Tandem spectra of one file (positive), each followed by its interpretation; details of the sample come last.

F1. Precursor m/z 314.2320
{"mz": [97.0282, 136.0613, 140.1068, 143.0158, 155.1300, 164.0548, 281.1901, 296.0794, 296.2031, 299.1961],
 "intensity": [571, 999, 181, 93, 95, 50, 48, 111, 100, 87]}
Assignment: Ion formula probably C17H32NO4+. A better scan would help confirm this. (p = 0.79). tR 169 s.

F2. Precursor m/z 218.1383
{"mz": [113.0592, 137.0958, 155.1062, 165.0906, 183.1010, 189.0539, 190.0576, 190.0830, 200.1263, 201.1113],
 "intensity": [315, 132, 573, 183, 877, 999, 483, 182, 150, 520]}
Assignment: Precursor loses NH3 to 201.1113, H2O + NH3 to 183.1010. tR 174 s.

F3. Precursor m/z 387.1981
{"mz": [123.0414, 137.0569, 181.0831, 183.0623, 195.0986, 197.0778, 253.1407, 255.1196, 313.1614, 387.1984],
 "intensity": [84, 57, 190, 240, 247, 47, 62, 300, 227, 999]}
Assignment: Assigned ions: 313.1614 C14H26NaO6+, 255.1196 C11H20NaO5+, 195.0986 C9H16NaO3+, 183.0623 C7H12NaO4+. Ion C17H32NaO8+, likely [M+Na]+ of C17H32O8; structure open. (p = 0.86). tR 265 s.

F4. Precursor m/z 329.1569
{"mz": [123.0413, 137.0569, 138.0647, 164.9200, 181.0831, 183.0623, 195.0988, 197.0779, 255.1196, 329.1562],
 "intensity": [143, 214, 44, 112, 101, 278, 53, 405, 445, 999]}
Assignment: Fragment formulas: 255.1196 C11H20NaO5+, 197.0779 C8H14NaO4+, 183.0623 C7H12NaO4+. Ion C14H26NaO7+, likely [M+Na]+ of C14H26O7; structure open. (p = 0.72). tR 202 s.

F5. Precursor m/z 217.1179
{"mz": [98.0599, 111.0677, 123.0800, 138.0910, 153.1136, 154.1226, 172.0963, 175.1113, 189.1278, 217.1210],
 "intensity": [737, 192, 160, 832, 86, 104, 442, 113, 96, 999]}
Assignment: Precursor loses CH3NO to 172.0963. Candidate ion formulas, none certain: C9H17N2O4+ (81% of fragment height). Top candidate: [M+H]+ of C9H16N2O4. Under C9H17N2O4+: peaks explained: 172.0963 C8H14NO3+, 138.0910 C8H12NO+, 123.0800 C8H11O+, 98.0599 C5H8NO+. tR 258 s.

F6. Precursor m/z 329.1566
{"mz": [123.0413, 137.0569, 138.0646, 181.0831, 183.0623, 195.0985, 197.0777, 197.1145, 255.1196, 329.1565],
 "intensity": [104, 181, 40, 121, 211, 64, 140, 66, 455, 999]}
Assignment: Precursor loses C5H8O4 to 197.1145. Candidate ion formulas, none certain: C14H26NaO7+ (98% of fragment height). tR 266 s.

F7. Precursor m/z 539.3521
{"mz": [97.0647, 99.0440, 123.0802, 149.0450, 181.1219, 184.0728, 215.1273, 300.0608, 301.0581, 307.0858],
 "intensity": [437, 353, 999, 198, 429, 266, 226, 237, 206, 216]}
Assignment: No annotation. tR 272 s.

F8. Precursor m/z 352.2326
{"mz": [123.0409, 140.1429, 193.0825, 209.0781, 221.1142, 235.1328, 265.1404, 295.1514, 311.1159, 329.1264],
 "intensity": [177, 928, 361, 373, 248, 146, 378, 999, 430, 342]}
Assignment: Composition C16H34NO7+; not identified further. A better scan would help confirm this. Much of the strong signal is not assigned to this ion. tR 252 s.

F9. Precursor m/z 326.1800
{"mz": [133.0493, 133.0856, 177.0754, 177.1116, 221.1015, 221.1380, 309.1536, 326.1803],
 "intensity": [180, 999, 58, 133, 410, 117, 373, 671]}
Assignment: Precursor loses NH3 to 309.1536. Peaks explained: 309.1536 C13H25O8+, 221.1015 C9H17O6+, 133.0856 C6H13O3+. Tentatively 1,3,6,9,12,15,18-heptaoxacycloicosan-2-one, O=C1OCCOCCOCCOCCOCCOCCO1 (C13H24O8, [M+NH4]+). (p = 0.70). tR 252 s.
Ranked candidates for C13H24O8 [M+NH4]+: 1,3,6,9,12,15,18-heptaoxacycloicosan-2-one, O=C1OCCOCCOCCOCCOCCOCCO1, p=70% | 1,4,7,10,13,16-hexaoxacyclooctadecane-2-carboxylic acid, O=C(O)C1COCCOCCOCCOCCOCCO1, p=5% | none of these, p=25%

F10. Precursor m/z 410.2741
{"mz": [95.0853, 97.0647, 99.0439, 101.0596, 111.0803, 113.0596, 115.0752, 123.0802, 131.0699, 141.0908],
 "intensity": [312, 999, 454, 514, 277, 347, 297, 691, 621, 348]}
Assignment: Main product ions: 123.0802 C8H11O+, 97.0647 C6H9O+. Ion C19H40NO8+, likely [M+NH4]+ of C19H36O8; structure open. (p = 0.90). tR 247 s.

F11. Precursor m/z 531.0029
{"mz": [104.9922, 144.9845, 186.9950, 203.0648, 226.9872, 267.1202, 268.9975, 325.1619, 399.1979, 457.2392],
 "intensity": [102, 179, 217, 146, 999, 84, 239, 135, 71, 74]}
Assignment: Reads as inorganic or metal-containing ion. A better scan would help confirm this. (p = 0.74). tR 203 s.

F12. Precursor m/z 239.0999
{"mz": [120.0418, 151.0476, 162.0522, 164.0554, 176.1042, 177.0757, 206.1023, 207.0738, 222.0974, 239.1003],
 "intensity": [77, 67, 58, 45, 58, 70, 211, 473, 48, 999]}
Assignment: Precursor loses CH4O to 207.0738. Peaks explained: 207.0738 C8H12N2NaO3+, 162.0522 C7H9NNaO2+, 151.0476 C5H8N2NaO2+, 120.0418 C5H7NNaO+. Ion formula probably C9H16N2NaO4+. (p = 0.65). tR 203 s.

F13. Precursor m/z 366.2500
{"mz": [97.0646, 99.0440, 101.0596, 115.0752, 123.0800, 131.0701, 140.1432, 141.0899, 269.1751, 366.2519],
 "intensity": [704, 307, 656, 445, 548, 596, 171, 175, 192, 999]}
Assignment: Low-mass fragments fit 140.1432 C9H18N+. tR 259 s.

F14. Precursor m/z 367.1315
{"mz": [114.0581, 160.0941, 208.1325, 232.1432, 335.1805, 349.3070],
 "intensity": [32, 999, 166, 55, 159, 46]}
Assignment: Composition C17H23N2O5S+; not identified further. A better scan would help confirm this. Much of the strong signal is not assigned to this ion. tR 170 s.

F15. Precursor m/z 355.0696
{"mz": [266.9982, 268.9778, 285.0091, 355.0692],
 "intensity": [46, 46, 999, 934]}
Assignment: Reads as siloxane background ion. (p = 0.95). tR 221 s.

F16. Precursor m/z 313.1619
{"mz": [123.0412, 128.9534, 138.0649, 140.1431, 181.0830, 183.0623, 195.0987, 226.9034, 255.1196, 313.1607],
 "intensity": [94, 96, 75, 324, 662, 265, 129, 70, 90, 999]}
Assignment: Assigned ions: 255.1196 C11H20NaO5+, 195.0987 C9H16NaO3+, 183.0623 C7H12NaO4+, 181.0830 C8H14NaO3+, 123.0412 C5H8NaO2+. Ion C14H26NaO6+, likely [M+Na]+ of C14H26O6; structure open. (p = 0.83). tR 209 s.

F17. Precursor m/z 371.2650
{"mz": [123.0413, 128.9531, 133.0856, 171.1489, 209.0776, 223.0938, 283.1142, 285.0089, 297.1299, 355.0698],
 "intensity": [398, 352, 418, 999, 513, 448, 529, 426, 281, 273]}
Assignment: Reads as siloxane background ion. A better scan would help confirm this. (p = 0.93). tR 206 s.

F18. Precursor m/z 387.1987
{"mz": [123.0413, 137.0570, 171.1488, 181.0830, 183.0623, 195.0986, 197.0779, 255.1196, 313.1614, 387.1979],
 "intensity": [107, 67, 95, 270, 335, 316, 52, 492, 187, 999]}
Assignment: Main product ions: 313.1614 C14H26NaO6+, 255.1196 C11H20NaO5+, 195.0986 C9H16NaO3+, 183.0623 C7H12NaO4+, 181.0830 C8H14NaO3+, 123.0413 C5H8NaO2+. Ion C17H32NaO8+, likely [M+Na]+ of C17H32O8; structure open. (p = 0.85). tR 203 s.

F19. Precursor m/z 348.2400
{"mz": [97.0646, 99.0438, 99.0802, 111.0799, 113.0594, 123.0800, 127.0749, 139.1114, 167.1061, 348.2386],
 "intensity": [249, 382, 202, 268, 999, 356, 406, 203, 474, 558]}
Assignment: Ion formula probably C17H34NO6+. (p = 0.78). tR 266 s.

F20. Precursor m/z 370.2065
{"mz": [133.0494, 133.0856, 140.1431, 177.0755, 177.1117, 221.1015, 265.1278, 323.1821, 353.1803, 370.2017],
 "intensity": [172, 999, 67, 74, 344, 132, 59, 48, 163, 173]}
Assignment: Precursor loses NH3 to 353.1803. Candidate ion formulas, none certain: C15H32NO9+ (80% of fragment height). Under C15H32NO9+: assigned ions: 353.1803 C15H29O9+, 177.1117 C8H17O4+, 133.0856 C6H13O3+, 133.0494 C5H9O4+. tR 260 s.

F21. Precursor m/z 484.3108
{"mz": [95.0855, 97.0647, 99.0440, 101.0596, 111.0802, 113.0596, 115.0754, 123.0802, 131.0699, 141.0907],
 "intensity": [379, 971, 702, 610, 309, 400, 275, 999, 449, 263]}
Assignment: Assigned ions: 131.0699 C6H11O3+, 123.0802 C8H11O+, 113.0596 C6H9O2+, 101.0596 C5H9O2+, 99.0440 C5H7O2+, 97.0647 C6H9O+. Ion C22H46NO10+, likely [M+NH4]+ of C22H42O10; structure open. (p = 0.73). tR 279 s.

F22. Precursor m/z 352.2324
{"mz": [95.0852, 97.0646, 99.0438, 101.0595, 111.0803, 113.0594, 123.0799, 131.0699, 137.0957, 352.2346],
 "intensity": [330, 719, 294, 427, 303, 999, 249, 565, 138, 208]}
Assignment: Fragments: 113.0594 C6H9O2+, 97.0646 C6H9O+. Ion C16H34NO7+, likely [M+NH4]+ of C16H30O7; structure open. (p = 0.87). tR 262 s.

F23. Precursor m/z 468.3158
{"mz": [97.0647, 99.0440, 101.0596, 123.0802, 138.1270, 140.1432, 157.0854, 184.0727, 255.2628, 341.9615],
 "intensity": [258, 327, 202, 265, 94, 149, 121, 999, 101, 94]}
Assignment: Low-mass fragments fit 140.1432 C9H18N+, 138.1270 C9H16N+. tR 276 s.

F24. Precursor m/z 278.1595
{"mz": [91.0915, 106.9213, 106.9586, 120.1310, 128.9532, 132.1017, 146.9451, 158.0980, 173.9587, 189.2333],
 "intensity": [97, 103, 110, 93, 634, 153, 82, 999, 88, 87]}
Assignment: Precursor loses C6H10O4 to 132.1017. Ion formula probably C12H24NO6+. This ion alone may not settle the call. tR 206 s.

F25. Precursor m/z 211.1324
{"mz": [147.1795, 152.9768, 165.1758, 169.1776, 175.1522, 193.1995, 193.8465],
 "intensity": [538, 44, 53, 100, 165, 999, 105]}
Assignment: Composition C12H19O3+; not identified further. A better scan would help confirm this. Much of the strong signal is not assigned to this ion. tR 263 s.

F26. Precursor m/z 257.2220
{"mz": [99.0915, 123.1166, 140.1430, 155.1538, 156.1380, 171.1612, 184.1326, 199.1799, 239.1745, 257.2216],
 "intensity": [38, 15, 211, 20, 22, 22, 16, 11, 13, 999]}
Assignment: Main product ions: 156.1380 C9H18NO+, 140.1430 C9H18N+, 99.0915 C5H11N2+. Ion C14H29N2O2+, likely [M+H]+ of C14H28N2O2; structure open. (p = 0.75). tR 236 s.

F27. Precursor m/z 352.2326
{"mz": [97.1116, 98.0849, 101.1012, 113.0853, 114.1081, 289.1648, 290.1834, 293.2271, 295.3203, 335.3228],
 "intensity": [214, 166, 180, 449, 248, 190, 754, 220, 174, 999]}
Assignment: Composition C16H34NO7+; not identified further. A better scan would help confirm this. Much of the strong signal is not assigned to this ion. tR 253 s.

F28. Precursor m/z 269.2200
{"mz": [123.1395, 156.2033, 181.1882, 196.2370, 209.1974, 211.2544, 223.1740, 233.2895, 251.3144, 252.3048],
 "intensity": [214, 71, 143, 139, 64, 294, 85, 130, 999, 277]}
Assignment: Ion formula probably C15H29N2O2+. A better scan would help confirm this. Much of the strong signal is not assigned to this ion. tR 235 s.

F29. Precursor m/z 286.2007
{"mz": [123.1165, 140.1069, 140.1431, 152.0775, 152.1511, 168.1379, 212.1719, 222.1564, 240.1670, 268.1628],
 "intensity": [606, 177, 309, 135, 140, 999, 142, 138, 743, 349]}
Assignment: Precursor loses C6H10O4 to 140.1431. Ion formula probably C15H28NO4+. A better scan would help confirm this. (p = 0.87). tR 169 s.

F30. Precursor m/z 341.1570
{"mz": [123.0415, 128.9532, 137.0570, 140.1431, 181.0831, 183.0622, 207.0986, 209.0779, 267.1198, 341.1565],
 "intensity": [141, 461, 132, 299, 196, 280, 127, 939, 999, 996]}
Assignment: Peaks explained: 267.1198 C12H20NaO5+, 209.0779 C9H14NaO4+, 183.0622 C7H12NaO4+. Ion formula probably C15H26NaO7+. (p = 0.51). tR 203 s.

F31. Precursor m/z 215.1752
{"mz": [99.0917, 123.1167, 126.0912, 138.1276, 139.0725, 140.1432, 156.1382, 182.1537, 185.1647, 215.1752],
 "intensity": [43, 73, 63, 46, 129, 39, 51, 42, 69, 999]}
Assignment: Precursor loses CH2O to 185.1647, C2H5NO2 to 140.1432. Main product ions: 185.1647 C10H21N2O+, 126.0912 C7H12NO+, 123.1167 C9H15+. Ion formula probably C11H23N2O2+. (p = 0.51). tR 231 s.

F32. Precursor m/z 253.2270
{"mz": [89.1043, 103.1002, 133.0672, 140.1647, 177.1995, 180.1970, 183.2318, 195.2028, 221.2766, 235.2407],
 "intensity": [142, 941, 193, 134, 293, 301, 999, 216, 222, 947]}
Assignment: Ion formula probably C15H29N2O+. A better scan would help confirm this. Much of the strong signal is not assigned to this ion. tR 231 s.

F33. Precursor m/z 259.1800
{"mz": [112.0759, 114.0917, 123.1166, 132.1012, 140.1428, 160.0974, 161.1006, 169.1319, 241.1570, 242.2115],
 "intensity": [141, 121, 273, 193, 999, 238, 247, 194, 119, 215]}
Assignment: Fragment formulas: 140.1428 C9H18N+, 123.1166 C9H15+, 114.0917 C6H12NO+, 112.0759 C6H10NO+. Ion formula probably C16H23N2O+. (p = 0.83). tR 239 s.

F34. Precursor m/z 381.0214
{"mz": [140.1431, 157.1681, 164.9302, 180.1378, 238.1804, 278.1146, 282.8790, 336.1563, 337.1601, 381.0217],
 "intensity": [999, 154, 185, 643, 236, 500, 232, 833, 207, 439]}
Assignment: Low-mass fragments fit 140.1431 C9H18N+. tR 226 s.

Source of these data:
Organism: Homo sapiens
Acquired on: LTQ Orbitrap Velos
Run details: method: lipidomics LC-MS/MS positive mode, HSS T3 column, LTQ Orbitrap Velos; material: primary human airway epithelial cells; time: 12 h; treatment: icMERS-CoV infection
Data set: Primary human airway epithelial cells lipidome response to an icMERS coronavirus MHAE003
